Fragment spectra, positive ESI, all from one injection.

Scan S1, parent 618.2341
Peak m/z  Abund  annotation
86.0961  8  C5H12N+
148.0054  30
395.2558  18
396.2617  7
462.2699  11
481.2729  9  C24H42NaO8+ (loss of C2H3NO2S2)
484.2468  17
502.2640  23
520.2708  100  C26H43NNaO6S+ (loss of H2O4S)
521.2734  22
536.2332  10
538.2808  14  C26H45NNaO7S+ (loss of SO3)
574.2109  10
616.3030  8
Annotation: Tentatively 3-Sulfocholyltaurine, CC(CCC(=O)NCCS(=O)(=O)O)C1CCC2C3C(O)CC4CC(OS(=O)(=O)O)CCC4(C)C3CC(O)C12C or a related isomer (C26H45NO10S2, [M+Na]+). (p = 0.51). RT = 4.6 min.
Candidates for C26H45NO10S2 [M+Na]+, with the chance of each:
- 3-Sulfocholyltaurine, CC(CCC(=O)NCCS(=O)(=O)O)C1CCC2C3C(O)CC4CC(OS(=O)(=O)O)CCC4(C)C3CC(O)C12C, p=17%
- CC(CCC(=O)NCCS(=O)(=O)O)C1CCC2C3C(OS(=O)(=O)O)CC4CC(O)CCC4(C)C3CC(O)C12C, p=6%
- CC(CCC(=O)NCCS(=O)(=O)O)C1CCC2C3C(O)CC4CC(O)CCC4(C)C3CC(OS(=O)(=O)O)C12C (in silico), p=3%
- something else, p=74%

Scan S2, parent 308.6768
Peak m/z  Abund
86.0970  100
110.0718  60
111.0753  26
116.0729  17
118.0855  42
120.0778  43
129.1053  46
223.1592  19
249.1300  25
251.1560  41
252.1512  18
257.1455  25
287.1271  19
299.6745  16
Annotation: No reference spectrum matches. No formula scored well. Small ions: 86.0970 C5H12N+. Possible markers: 86.0970 (leucine or isoleucine immonium). RT = 3.0 min

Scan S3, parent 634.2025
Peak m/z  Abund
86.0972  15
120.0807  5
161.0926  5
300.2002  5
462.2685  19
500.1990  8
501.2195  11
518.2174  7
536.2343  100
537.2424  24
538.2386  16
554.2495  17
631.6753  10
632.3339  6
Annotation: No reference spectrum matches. No formula scored well. Precursor loses SO3 to 554.2495. Small ions: 86.0972 C5H12N+. Possible markers: 86.0972 (leucine or isoleucine immonium). RT = 4.8 min

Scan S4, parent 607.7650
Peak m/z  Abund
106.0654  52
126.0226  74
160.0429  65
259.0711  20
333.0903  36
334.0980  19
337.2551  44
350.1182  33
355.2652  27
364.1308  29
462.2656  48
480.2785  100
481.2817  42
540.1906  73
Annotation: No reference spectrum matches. No formula scored well. Small ions: 106.0654 C7H8N+. RT = 4.0 min

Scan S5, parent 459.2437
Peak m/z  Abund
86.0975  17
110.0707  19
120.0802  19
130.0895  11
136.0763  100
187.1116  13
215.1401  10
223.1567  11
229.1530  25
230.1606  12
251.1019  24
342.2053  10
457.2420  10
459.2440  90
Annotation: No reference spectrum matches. No formula scored well. Small ions: 86.0975 C5H12N+. Possible markers: 86.0975 (leucine or isoleucine immonium). RT = 3.1 min

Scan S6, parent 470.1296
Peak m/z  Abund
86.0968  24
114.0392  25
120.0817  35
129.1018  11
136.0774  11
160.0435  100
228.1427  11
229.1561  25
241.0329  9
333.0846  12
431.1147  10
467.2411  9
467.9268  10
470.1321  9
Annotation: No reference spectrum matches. No formula scored well. Small ions: 86.0968 C5H12N+. Possible markers: 86.0968 (leucine or isoleucine immonium). RT = 3.4 min

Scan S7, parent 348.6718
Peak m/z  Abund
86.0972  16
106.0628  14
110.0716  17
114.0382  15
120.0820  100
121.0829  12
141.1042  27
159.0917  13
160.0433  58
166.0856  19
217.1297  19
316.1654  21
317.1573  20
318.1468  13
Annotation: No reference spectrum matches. No formula scored well. Small ions: 86.0972 C5H12N+. Possible markers: 86.0972 (leucine or isoleucine immonium). RT = 3.2 min

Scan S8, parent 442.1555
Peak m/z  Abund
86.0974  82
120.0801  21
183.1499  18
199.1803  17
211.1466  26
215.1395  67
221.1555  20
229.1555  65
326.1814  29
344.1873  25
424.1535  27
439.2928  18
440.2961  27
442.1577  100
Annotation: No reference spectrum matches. No formula scored well. Small ions: 86.0974 C5H12N+. Possible markers: 86.0974 (leucine or isoleucine immonium). RT = 3.0 min

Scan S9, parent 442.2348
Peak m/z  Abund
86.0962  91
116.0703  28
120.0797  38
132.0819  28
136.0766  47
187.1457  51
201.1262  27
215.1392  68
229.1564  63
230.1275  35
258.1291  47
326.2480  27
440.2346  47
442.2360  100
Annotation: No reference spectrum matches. No formula scored well. Small ions: 116.0703 C5H10NO2+, 86.0962 C5H12N+. Possible markers: 86.0962 (leucine or isoleucine immonium). RT = 2.9 min

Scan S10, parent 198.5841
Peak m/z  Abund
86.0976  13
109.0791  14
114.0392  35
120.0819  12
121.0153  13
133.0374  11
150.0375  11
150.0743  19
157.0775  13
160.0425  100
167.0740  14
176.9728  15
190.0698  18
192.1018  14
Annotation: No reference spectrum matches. No formula scored well. RT = 3.1 min

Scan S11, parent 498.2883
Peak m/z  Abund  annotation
86.0975  30  C5H12N+
110.0701  22
126.0241  25
195.0862  17  C7H15O6+
258.0970  17
275.0777  22
293.2222  24
316.0156  16
449.1300  17
462.2694  100  C26H40NO4S+ (loss of 2 H2O)
490.0734  20
490.9248  17
493.4756  18
493.8719  18
Annotation: Best ion formula, uncertain: C26H44NO6S+. (p = 0.63). RT = 5.7 min

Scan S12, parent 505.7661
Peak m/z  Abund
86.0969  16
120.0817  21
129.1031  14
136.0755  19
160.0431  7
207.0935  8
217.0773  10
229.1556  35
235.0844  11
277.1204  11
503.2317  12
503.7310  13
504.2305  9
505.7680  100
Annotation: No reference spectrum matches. No formula scored well. Small ions: 86.0969 C5H12N+. Possible markers: 86.0969 (leucine or isoleucine immonium). RT = 2.7 min

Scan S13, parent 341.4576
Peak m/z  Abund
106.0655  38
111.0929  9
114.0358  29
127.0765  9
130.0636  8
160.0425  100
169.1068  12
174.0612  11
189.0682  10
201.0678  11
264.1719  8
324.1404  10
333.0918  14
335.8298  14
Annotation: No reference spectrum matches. No formula scored well. Small ions: 111.0929 C6H11N2+, 106.0655 C7H8N+. RT = 4.4 min

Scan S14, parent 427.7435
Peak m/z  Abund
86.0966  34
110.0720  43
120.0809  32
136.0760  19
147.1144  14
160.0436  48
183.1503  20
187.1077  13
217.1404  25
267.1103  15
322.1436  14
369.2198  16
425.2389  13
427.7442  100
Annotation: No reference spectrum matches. No formula scored well. Small ions: 86.0966 C5H12N+. Possible markers: 86.0966 (leucine or isoleucine immonium). RT = 3.4 min

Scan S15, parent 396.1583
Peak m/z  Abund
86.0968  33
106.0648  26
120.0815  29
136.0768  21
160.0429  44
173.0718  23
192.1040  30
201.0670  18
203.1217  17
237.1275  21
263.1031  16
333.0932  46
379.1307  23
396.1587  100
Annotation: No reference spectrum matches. Formula candidates: C18H26N3O5S+, score 0.74. If right, neutral C18H25N3O5S, [M+H]+. Assuming C18H26N3O5S+: fragment formulas: 379.1307 C18H23N2O5S+, 333.0932 C16H17N2O4S+, 203.1217 C9H19N2OS+, 192.1040 C8H18NO2S+, 173.0718 C10H9N2O+, 160.0429 C6H10NO2S+, 136.0768 C8H10NO+, 120.0815 C8H10N+, 106.0648 C7H8N+, 86.0968 C5H12N+. Precursor loses NH3 to 379.1307. RT = 3.1 min

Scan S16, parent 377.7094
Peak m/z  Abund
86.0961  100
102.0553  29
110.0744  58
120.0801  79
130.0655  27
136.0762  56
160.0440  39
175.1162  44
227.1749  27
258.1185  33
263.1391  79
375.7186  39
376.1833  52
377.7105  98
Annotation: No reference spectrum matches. No formula scored well. Small ions: 130.0655 C9H8N+, 102.0553 C4H8NO2+, 86.0961 C5H12N+. Possible markers: 130.0655 (indole methylene), 86.0961 (leucine or isoleucine immonium). RT = 2.9 min

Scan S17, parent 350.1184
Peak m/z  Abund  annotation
106.0662  17  C7H8N+
145.0804  18  C6H13N2S+
147.1194  21
160.0440  100  C6H10NO2S+ (loss of C10H10N2O2)
182.1127  18
191.0844  19
201.0646  27  C11H9N2O2+ (loss of C5H11NO2S)
208.1072  20  C10H14N3O2+ (loss of C6H6O2S)
231.1361  18
259.0681  26
271.1823  17
296.1424  26
312.6917  24
333.0907  53  C16H17N2O4S+ (loss of NH3)
Annotation: Tentatively Ampicillin, CC1(C)SC2C(NC(=O)C(N)c3ccccc3)C(=O)N2C1C(=O)O or a related isomer (C16H19N3O4S, [M+H]+). (p = 0.57). RT = 4.7 min.
Candidates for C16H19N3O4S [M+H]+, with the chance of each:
- Ampicillin, CC1(C)SC2C(NC(=O)C(N)c3ccccc3)C(=O)N2C1C(=O)O, p=57%
- Penicillin T, CC1(C)SC2C(NC(=O)Cc3ccc(N)cc3)C(=O)N2C1C(=O)O, p=4%
- something else, p=39%

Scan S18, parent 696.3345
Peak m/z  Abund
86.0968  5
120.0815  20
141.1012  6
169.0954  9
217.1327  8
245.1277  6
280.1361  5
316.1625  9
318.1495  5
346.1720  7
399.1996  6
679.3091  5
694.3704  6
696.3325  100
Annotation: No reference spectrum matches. Formula candidates: C33H50N3O13+, score 0.22. Precursor loses NH3 to 679.3091. Small ions: 86.0968 C5H12N+. Possible markers: 86.0968 (leucine or isoleucine immonium). RT = 3.2 min

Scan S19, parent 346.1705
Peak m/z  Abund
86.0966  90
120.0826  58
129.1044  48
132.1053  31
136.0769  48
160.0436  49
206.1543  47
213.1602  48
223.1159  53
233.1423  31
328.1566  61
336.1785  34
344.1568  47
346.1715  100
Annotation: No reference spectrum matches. No formula scored well. Small ions: 86.0966 C5H12N+. Possible markers: 86.0966 (leucine or isoleucine immonium). RT = 3.3 min

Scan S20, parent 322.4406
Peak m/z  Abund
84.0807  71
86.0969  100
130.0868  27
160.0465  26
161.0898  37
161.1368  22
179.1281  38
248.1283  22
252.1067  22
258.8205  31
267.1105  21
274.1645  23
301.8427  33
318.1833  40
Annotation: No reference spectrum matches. No formula scored well. Small ions: 86.0969 C5H12N+, 84.0807 C5H10N+. Possible markers: 86.0969 (leucine or isoleucine immonium), 84.0807 (lysine or pipecolate immonium). RT = 3.7 min

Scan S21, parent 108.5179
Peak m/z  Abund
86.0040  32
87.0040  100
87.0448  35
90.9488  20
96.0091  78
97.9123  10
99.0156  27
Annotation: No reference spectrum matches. No formula scored well. RT = 4.8 min

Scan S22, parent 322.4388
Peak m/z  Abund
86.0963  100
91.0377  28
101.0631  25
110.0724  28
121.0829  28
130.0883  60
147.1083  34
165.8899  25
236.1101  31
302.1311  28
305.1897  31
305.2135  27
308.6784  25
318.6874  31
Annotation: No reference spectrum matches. No formula scored well. Small ions: 91.0377 C3H7O3+, 86.0963 C5H12N+. Possible markers: 86.0963 (leucine or isoleucine immonium). RT = 5.7 min

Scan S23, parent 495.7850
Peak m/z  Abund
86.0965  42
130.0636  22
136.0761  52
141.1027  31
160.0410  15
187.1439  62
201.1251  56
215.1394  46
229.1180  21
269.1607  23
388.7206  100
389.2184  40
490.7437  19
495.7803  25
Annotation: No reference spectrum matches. No formula scored well. Small ions: 86.0965 C5H12N+. Possible markers: 86.0965 (leucine or isoleucine immonium). RT = 3.4 min

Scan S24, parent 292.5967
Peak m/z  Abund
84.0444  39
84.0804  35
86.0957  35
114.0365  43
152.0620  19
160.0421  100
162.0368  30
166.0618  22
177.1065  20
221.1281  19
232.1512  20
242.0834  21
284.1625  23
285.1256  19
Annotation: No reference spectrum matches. No formula scored well. Small ions: 86.0957 C5H12N+, 84.0804 C5H10N+. Possible markers: 86.0957 (leucine or isoleucine immonium), 84.0804 (lysine or pipecolate immonium). RT = 3.3 min

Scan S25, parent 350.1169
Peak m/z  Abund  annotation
86.0979  5  C5H12N+
106.0660  31  C7H8N+
114.0374  18  C5H8NS+
145.0788  5  C6H13N2S+
160.0434  100  C6H10NO2S+ (loss of C10H10N2O2)
161.0440  6
162.0367  7  C9H8NS+ (loss of C7H12N2O4)
173.0728  6
189.0673  7
201.0661  4  C11H9N2O2+ (loss of C5H11NO2S)
259.0725  4
305.0919  6  C15H17N2O3S+ (loss of CH3NO)
324.1395  4
333.0912  11  C16H17N2O4S+ (loss of NH3)
Annotation: Likely Ampicillin, CC1(C)SC2C(NC(=O)C(N)c3ccccc3)C(=O)N2C1C(=O)O or a close isomer (C16H19N3O4S, [M+H]+). (p = 0.86). RT = 3.9 min.
Candidates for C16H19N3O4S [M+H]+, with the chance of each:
- Ampicillin, CC1(C)SC2C(NC(=O)C(N)c3ccccc3)C(=O)N2C1C(=O)O, p=86%
- something else, p=14%

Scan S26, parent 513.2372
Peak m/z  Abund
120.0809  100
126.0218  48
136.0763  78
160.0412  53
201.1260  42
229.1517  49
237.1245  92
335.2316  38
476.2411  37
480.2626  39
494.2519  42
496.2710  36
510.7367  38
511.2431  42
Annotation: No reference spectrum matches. No formula scored well. RT = 3.7 min

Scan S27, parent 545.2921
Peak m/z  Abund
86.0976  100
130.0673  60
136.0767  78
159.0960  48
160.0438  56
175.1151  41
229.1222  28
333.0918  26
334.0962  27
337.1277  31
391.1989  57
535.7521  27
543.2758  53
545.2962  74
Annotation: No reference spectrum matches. No formula scored well. Small ions: 86.0976 C5H12N+. Possible markers: 86.0976 (leucine or isoleucine immonium). RT = 3.6 min

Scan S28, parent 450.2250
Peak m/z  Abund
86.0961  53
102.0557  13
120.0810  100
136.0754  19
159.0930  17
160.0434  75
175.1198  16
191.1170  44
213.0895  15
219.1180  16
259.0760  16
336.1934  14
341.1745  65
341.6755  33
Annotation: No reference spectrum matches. No formula scored well. Small ions: 120.0810 C8H10N+, 102.0557 C4H8NO2+, 86.0961 C5H12N+. Possible markers: 120.0810 (phenylalanine immonium), 86.0961 (leucine or isoleucine immonium). RT = 3.7 min

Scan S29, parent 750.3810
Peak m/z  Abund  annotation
120.0807  54  C8H10N+
130.0688  19
159.0916  42  C10H11N2+
173.1267  51
199.1820  27  C11H23N2O+
235.1068  30  C12H15N2O3+
263.1019  24
301.1523  36
318.1812  24  C17H24N3O3+
320.1242  54
405.2099  35
746.8868  19
747.4017  26
750.3804  100  precursor
Annotation: Best ion formula, uncertain: C38H52N7O9+. This scan alone may not settle the call. (p = 0.67). RT = 4.4 min

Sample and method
Organism: Mus musculus
Instrument: maXis
Study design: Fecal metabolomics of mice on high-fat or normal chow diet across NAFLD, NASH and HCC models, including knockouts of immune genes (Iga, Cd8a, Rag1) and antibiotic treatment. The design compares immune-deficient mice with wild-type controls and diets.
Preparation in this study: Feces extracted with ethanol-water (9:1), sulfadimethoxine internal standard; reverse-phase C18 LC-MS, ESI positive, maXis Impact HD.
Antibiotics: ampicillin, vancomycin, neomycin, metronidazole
Genotype: Cd8a knockout
Extract: ethanol-water (9:1)
Health: NASH, obesity, HCC,CD8KO, ABX
Material: feces
Time: 11 months
Treatment: high-fat diet
Strain: C57Bl/6
Method: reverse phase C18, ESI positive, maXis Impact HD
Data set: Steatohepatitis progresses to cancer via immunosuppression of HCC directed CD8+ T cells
Keywords: Steatohepatitis, cancer, immunosuppression, NASH, NAFLD, HCC
